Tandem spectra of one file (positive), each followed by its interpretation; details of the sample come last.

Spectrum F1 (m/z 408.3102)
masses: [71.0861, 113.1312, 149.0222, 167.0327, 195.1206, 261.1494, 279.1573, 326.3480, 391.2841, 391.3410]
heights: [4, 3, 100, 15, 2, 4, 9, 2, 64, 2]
label: [null, null, "C8H5O3+", "C8H7O4+", null, null, "C16H23O4+", null, "C24H39O4+", null]
Interpretation: C24H42NO4+; most likely C24H38O4 as [M+NH4]+. No structure assigned. Likely class: Benzene and substituted derivatives. It comes off at 6.4 min.
Chance of each structure for C24H38O4 [M+NH4]+: Bis(2-ethylhexyl) terephthalate, CCCCC(CC)COC(=O)c1ccc(C(=O)OCC(CC)CCCC)cc1, p=0.30; bis(2-ethylhexyl) benzene-1,3-dicarboxylate, CCCCC(CC)COC(=O)c1cccc(C(=O)OCC(CC)CCCC)c1, p=0.09; dioctyl benzene-1,4-dicarboxylate, CCCCCCCCOC(=O)c1ccc(C(=O)OCCCCCCCC)cc1, p=0.06; bis(6-methylheptyl) benzene-1,3-dicarboxylate, CC(C)CCCCCOC(=O)c1cccc(C(=O)OCCCCCC(C)C)c1, p=0.04; dioctyl benzene-1,3-dicarboxylate, CCCCCCCCOC(=O)c1cccc(C(=O)OCCCCCCCC)c1, p=0.04; something else, p=0.47

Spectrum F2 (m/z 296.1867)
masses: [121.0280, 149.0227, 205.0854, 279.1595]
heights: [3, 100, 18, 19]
label: [null, "C8H5O3+", null, "C16H23O4+"]
Interpretation: [M+NH4]+ of C16H22O4; probably Dibutyl phthalate, CCCCOC(=O)c1ccccc1C(=O)OCCCC or a near isomer. Likely class: Benzene and substituted derivatives. It comes off at 6.5 min.
Chance of each structure for C16H22O4 [M+NH4]+: Dibutyl phthalate, CCCCOC(=O)c1ccccc1C(=O)OCCCC, p=0.45; Diisobutyl phthalate, CC(C)COC(=O)c1ccccc1C(=O)OCC(C)C, p=0.03; something else, p=0.52

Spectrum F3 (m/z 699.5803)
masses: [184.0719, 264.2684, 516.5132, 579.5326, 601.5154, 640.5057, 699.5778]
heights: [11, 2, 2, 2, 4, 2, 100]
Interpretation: Candidate ion formulas, none certain: C40H80N2O5P+ 0.19. Neutral losses: C3H9N to 640.5057. It comes off at 7.0 min.

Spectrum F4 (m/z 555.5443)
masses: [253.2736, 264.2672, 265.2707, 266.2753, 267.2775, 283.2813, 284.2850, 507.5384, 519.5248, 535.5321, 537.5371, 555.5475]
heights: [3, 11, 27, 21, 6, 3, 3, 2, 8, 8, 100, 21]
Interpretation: Candidate ion formulas, none certain: C34H71N2O3+ 0.91. Top candidate: [M+H]+ of C34H70N2O3. Under C34H71N2O3+: fragments: 537.5371 C34H69N2O2+, 519.5248 C34H67N2O+, 264.2672 C18H34N+. It comes off at 7.1 min.

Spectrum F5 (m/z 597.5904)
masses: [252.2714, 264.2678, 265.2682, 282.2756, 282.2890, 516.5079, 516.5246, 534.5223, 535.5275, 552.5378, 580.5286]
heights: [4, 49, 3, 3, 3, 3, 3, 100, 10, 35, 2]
label: [null, "C18H34N+", null, null, null, null, null, "C35H68NO2+", null, "C35H70NO3+", null]
Interpretation: Likely the lipid Cer 37:1;O2 (C37H73NO3, [M+NH4]+). It comes off at 7.1 min.

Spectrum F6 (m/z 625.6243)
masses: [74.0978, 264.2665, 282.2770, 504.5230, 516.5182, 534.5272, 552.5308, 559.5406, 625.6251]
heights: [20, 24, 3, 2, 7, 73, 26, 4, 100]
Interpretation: Candidate ion formulas, none certain: C39H81N2O3+ 0.16. It comes off at 7.1 min.

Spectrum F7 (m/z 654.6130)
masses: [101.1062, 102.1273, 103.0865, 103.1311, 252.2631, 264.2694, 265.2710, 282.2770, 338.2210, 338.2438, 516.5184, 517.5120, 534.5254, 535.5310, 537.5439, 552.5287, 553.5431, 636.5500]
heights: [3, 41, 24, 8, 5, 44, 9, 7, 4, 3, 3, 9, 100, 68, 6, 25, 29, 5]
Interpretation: Low-mass fragments fit 103.0865 C4H11N2O+, 102.1273 C6H16N+. It comes off at 7.1 min.

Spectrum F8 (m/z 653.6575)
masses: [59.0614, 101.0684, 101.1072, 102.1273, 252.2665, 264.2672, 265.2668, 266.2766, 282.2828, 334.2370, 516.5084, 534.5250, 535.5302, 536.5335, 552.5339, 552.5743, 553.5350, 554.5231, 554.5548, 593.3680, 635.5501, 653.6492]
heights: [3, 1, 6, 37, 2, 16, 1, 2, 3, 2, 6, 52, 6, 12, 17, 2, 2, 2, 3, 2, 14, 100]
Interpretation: Candidate ion formulas, none certain: C41H85N2O3+ 0.16. Low-mass fragments fit 102.1273 C6H16N+, 101.1072 C5H13N2+, 59.0614 C2H7N2+. It comes off at 7.2 min.

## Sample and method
This injection: method: QTOF positive mode; material: lipid standards; run type: standard
Project: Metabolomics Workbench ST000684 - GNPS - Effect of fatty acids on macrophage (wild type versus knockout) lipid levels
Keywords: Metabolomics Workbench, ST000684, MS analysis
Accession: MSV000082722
